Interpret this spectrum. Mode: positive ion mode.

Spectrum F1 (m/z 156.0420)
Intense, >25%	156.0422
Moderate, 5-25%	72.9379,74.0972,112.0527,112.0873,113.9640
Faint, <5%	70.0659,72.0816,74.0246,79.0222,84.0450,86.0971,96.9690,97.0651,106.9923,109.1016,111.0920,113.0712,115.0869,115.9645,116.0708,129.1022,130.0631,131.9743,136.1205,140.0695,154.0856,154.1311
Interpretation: Neutral losses: CO2 to 112.0527. Formula: undetermined. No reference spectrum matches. RT 516 s.

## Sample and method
Source: Streptomyces nojiriensis
MS platform: Q Exactive HF
Study design: Culture extracts of Streptomyces nojiriensis JCM 3382 were profiled by LC-MS/MS and GNPS molecular networking to detect secondary metabolites such as nojirimycin, tambromycins, setomimycin and linearmycins. The three runs are replicate extracts of one strain with no comparison groups.
Sample: genotype: wild type; genome: CP071139; material: culture extract; strain: JCM 3382
Project: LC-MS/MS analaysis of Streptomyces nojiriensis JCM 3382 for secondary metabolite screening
